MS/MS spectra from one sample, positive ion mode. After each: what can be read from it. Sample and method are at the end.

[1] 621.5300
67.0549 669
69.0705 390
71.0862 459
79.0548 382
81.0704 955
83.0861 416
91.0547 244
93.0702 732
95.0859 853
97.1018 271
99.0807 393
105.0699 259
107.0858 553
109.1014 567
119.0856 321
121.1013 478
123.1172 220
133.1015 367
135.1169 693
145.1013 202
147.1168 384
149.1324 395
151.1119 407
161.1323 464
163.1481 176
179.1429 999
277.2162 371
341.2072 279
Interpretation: By mass alone: 163.1481 C12H19+, 161.1323 C12H17+, 151.1119 C10H15O+, 149.1324 C11H17+, 147.1168 C11H15+, 145.1013 C11H13+, 135.1169 C10H15+, 133.1015 C10H13+, 123.1172 C9H15+, 119.0856 C9H11+, 109.1014 C8H13+, 107.0858 C8H11+, 105.0699 C8H9+, 99.0807 C6H11O+, 97.1018 C7H13+, 95.0859 C7H11+, 93.0702 C7H9+, 91.0547 C7H7+, 83.0861 C6H11+, 81.0704 C6H9+, 79.0548 C6H7+, 71.0862 C5H11+, 69.0705 C5H9+, 67.0549 C5H7+. Possible markers: 91.0547 (benzyl or tropylium). No formula scored well. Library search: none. It comes off at 8.6 min.

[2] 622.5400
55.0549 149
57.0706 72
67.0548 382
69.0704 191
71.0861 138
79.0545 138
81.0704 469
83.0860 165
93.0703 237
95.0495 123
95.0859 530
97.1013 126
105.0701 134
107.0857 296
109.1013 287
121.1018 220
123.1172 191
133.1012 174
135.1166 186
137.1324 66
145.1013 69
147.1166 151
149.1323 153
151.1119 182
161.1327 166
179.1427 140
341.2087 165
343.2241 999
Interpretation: By mass alone: 161.1327 C12H17+, 151.1119 C10H15O+, 149.1323 C11H17+, 147.1166 C11H15+, 145.1013 C11H13+, 137.1324 C10H17+, 135.1166 C10H15+, 133.1012 C10H13+, 123.1172 C9H15+, 109.1013 C8H13+, 107.0857 C8H11+, 105.0701 C8H9+, 97.1013 C7H13+, 95.0859 C7H11+, 95.0495 C6H7O+, 93.0703 C7H9+, 83.0860 C6H11+, 81.0704 C6H9+, 79.0545 C6H7+, 71.0861 C5H11+, 69.0704 C5H9+, 67.0548 C5H7+, 57.0706 C4H9+, 55.0549 C4H7+. No formula scored well. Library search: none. It comes off at 8.6 min.

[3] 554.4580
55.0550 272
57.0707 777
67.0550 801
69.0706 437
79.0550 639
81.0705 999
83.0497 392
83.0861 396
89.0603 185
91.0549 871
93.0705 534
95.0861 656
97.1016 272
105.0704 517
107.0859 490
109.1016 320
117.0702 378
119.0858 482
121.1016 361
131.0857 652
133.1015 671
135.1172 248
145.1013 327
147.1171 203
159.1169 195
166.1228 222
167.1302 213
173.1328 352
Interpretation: By mass alone: 173.1328 C13H17+, 166.1228 C10H16NO+, 159.1169 C12H15+, 147.1171 C11H15+, 145.1013 C11H13+, 135.1172 C10H15+, 133.1015 C10H13+, 131.0857 C10H11+, 119.0858 C9H11+, 117.0702 C9H9+, 109.1016 C8H13+, 107.0859 C8H11+, 105.0704 C8H9+, 97.1016 C7H13+, 95.0861 C7H11+, 93.0705 C7H9+, 91.0549 C7H7+, 89.0603 C4H9O2+, 83.0861 C6H11+, 83.0497 C5H7O+, 81.0705 C6H9+, 79.0550 C6H7+. Possible markers: 91.0549 (benzyl or tropylium), 89.0603 (polyethylene glycol unit). No formula scored well. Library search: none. It comes off at 8.7 min.

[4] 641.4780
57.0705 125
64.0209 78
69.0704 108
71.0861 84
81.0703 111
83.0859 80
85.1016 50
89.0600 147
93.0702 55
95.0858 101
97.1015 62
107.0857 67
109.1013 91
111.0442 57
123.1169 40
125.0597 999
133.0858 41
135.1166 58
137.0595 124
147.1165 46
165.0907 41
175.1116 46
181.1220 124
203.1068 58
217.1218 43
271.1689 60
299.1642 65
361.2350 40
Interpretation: By mass alone: 135.1166 C10H15+, 125.0597 C7H9O2+, 111.0442 C6H7O2+, 109.1013 C8H13+, 107.0857 C8H11+, 97.1015 C7H13+, 95.0858 C7H11+, 93.0702 C7H9+, 89.0600 C4H9O2+, 85.1016 C6H13+, 83.0859 C6H11+, 81.0703 C6H9+, 71.0861 C5H11+, 69.0704 C5H9+, 57.0705 C4H9+. No formula scored well. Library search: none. It comes off at 8.7 min.

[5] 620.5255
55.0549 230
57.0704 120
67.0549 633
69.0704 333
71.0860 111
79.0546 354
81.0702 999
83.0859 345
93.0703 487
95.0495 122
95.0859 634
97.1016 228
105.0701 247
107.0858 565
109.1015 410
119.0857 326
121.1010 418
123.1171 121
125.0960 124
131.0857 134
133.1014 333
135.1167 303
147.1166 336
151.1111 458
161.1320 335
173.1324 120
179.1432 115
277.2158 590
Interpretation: By mass alone: 173.1324 C13H17+, 147.1166 C11H15+, 135.1167 C10H15+, 133.1014 C10H13+, 131.0857 C10H11+, 125.0960 C8H13O+, 123.1171 C9H15+, 119.0857 C9H11+, 109.1015 C8H13+, 107.0858 C8H11+, 105.0701 C8H9+, 97.1016 C7H13+, 95.0859 C7H11+, 95.0495 C6H7O+, 93.0703 C7H9+, 83.0859 C6H11+, 81.0702 C6H9+, 79.0546 C6H7+, 71.0860 C5H11+, 69.0704 C5H9+, 67.0549 C5H7+, 57.0704 C4H9+. No formula scored well. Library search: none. It comes off at 8.7 min.

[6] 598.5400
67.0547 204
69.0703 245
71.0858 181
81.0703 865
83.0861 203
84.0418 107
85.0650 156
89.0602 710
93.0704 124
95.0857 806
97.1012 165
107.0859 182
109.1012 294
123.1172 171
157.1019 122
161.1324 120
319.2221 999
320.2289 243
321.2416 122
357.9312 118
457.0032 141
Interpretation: By mass alone: 161.1324 C12H17+, 157.1019 C12H13+, 123.1172 C9H15+, 109.1012 C8H13+, 107.0859 C8H11+, 97.1012 C7H13+, 95.0857 C7H11+, 93.0704 C7H9+, 89.0602 C4H9O2+, 85.0650 C5H9O+, 83.0861 C6H11+, 81.0703 C6H9+, 71.0858 C5H11+, 69.0703 C5H9+, 67.0547 C5H7+. Possible markers: 89.0602 (polyethylene glycol unit). No formula scored well. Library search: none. It comes off at 8.7 min.

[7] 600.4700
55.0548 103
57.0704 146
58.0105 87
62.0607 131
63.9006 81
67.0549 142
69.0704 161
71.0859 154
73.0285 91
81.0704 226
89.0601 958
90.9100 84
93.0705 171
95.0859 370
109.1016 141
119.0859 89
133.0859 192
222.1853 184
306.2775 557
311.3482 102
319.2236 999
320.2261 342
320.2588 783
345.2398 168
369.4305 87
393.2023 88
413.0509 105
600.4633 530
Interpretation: By mass alone: 133.0859 C6H13O3+, 119.0859 C9H11+, 109.1016 C8H13+, 95.0859 C7H11+, 93.0705 C7H9+, 89.0601 C4H9O2+, 81.0704 C6H9+, 73.0285 C3H5O2+, 71.0859 C5H11+, 69.0704 C5H9+, 67.0549 C5H7+, 62.0607 C2H8NO+, 57.0704 C4H9+, 55.0548 C4H7+. Possible markers: 133.0859 (polyethylene glycol unit), 89.0601 (polyethylene glycol unit). No formula scored well. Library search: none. It comes off at 8.7 min.

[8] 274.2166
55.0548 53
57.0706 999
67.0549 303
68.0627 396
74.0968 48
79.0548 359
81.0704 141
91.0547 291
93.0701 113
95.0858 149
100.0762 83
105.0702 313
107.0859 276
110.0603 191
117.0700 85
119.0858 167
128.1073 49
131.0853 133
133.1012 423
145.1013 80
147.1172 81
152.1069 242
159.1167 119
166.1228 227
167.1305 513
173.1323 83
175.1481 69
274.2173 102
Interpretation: By mass alone: 173.1323 C13H17+, 166.1228 C10H16NO+, 159.1167 C12H15+, 152.1069 C9H14NO+, 147.1172 C11H15+, 145.1013 C11H13+, 133.1012 C10H13+, 131.0853 C10H11+, 119.0858 C9H11+, 117.0700 C9H9+, 110.0603 C6H8NO+, 107.0859 C8H11+, 105.0702 C8H9+, 100.0762 C5H10NO+, 95.0858 C7H11+, 93.0701 C7H9+, 91.0547 C7H7+, 81.0704 C6H9+, 79.0548 C6H7+, 67.0549 C5H7+, 55.0548 C4H7+. Possible markers: 91.0547 (benzyl or tropylium). No formula scored well. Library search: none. It comes off at 8.7 min.

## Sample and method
Organism or sample type: Euphorbiaceae
Instrument: Q-Exactive Plus
Preparation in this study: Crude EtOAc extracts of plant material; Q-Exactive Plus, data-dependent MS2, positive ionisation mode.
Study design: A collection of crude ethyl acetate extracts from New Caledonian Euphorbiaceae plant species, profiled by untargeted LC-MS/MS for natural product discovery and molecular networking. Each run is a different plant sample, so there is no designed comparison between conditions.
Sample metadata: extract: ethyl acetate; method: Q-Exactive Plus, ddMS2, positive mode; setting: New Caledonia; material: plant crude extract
Project: New Caledonian Euphorbiaceae part1
